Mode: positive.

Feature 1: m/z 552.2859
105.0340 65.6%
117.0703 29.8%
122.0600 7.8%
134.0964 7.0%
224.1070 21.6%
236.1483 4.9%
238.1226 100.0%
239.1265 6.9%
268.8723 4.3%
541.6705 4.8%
Fragments with one fitting formula: 134.0964 C9H12N+, 122.0600 C7H8NO+, 117.0703 C9H9+. Formula: undetermined. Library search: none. Eluted at 5.4 min.

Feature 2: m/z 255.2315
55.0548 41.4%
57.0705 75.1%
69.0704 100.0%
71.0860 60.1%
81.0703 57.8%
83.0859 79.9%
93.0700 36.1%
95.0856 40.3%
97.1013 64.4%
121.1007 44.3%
Fragments with one fitting formula: 97.1013 C7H13+, 95.0856 C7H11+, 83.0859 C6H11+, 81.0703 C6H9+, 71.0860 C5H11+, 69.0704 C5H9+, 55.0548 C4H7+. Formula: undetermined. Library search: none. Eluted at 5.5 min.

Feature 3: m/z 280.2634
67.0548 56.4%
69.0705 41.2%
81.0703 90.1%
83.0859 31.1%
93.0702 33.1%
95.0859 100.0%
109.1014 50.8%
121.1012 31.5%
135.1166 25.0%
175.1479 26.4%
Fragments with one fitting formula: 135.1166 C10H15+, 109.1014 C8H13+, 95.0859 C7H11+, 93.0702 C7H9+, 83.0859 C6H11+, 81.0703 C6H9+, 69.0705 C5H9+, 67.0548 C5H7+. Formula: undetermined. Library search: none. Eluted at 5.5 min.

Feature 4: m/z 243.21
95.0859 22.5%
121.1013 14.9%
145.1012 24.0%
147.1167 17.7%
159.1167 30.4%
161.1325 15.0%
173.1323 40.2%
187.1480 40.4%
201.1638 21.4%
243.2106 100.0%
Fragments with one fitting formula: 173.1323 C13H17+, 161.1325 C12H17+, 159.1167 C12H15+, 147.1167 C11H15+, 145.1012 C11H13+, 95.0859 C7H11+. Formula: undetermined. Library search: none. Eluted at 5.5 min.

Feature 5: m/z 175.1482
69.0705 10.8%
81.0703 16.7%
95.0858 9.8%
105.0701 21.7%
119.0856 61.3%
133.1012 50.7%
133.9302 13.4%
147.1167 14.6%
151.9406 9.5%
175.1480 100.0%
Fragments with one fitting formula: 147.1167 C11H15+, 133.1012 C10H13+, 119.0856 C9H11+, 105.0701 C8H9+, 95.0858 C7H11+, 81.0703 C6H9+, 69.0705 C5H9+. Formula: undetermined. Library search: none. Eluted at 5.5 min.

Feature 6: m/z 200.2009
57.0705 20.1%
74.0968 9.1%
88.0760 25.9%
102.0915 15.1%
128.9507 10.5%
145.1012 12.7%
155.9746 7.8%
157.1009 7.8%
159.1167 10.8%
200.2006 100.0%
Fragments with one fitting formula: 102.0915 C5H12NO+, 88.0760 C4H10NO+, 74.0968 C4H12N+. Formula: undetermined. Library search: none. Eluted at 5.6 min.

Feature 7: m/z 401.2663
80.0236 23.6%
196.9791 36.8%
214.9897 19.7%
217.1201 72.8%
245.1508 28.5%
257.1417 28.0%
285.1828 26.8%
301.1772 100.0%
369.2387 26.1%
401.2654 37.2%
Formula: undetermined. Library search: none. Eluted at 5.6 min.

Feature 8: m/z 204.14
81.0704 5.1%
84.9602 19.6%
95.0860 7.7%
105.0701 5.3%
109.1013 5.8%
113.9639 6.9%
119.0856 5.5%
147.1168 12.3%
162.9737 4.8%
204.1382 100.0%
Fragments with one fitting formula: 147.1168 C11H15+, 119.0856 C9H11+, 109.1013 C8H13+, 105.0701 C8H9+, 95.0860 C7H11+, 81.0704 C6H9+. Formula: undetermined. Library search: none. Eluted at 5.6 min.

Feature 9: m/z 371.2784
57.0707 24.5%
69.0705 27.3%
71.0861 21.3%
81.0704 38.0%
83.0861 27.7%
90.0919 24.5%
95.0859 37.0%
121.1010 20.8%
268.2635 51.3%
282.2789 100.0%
Fragments with one fitting formula: 95.0859 C7H11+, 90.0919 C4H12NO+, 83.0861 C6H11+, 81.0704 C6H9+, 71.0861 C5H11+, 69.0705 C5H9+. Formula: undetermined. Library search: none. Eluted at 5.6 min.

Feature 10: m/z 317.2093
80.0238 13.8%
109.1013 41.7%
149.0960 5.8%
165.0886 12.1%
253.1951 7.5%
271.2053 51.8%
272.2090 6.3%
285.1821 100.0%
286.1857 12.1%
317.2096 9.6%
Fragments with one fitting formula: 149.0960 C10H13O+, 109.1013 C8H13+. Formula: undetermined. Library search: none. Eluted at 5.6 min.

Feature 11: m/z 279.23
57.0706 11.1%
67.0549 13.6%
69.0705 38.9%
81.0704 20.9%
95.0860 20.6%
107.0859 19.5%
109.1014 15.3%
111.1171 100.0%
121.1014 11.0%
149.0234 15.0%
Fragments with one fitting formula: 111.1171 C8H15+, 69.0705 C5H9+. Formula: undetermined. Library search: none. Eluted at 5.6 min.

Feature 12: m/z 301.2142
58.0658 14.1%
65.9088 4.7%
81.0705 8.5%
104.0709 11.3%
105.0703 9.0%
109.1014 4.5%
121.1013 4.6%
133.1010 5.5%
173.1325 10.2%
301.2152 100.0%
Fragments with one fitting formula: 133.1010 C10H13+, 109.1014 C8H13+, 105.0703 C8H9+, 104.0709 C4H10NO2+, 81.0705 C6H9+, 58.0658 C3H8N+. Formula: undetermined. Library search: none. Eluted at 5.6 min.

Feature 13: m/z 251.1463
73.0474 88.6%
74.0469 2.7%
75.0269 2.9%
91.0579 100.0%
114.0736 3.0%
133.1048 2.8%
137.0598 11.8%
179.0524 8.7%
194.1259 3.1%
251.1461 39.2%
Reads as metal adduct ion. Eluted at 5.6 min.

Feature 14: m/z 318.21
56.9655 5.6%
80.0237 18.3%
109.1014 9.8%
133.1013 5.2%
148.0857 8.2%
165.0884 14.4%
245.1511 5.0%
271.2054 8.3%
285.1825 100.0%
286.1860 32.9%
Fragments with one fitting formula: 109.1014 C8H13+. Formula: undetermined. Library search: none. Eluted at 5.6 min.

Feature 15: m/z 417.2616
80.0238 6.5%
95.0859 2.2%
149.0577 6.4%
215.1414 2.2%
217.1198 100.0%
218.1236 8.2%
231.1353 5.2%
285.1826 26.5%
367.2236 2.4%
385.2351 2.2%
Formula: undetermined. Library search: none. Eluted at 5.6 min.

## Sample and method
Organism or sample type: Euphorbiaceae
MS platform: Q-Exactive Plus
Preparation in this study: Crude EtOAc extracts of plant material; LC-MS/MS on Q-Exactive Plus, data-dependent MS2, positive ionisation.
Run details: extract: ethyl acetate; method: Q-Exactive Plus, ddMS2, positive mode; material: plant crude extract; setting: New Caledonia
Study: New Caledonian Euphorbiaceae part2
Repository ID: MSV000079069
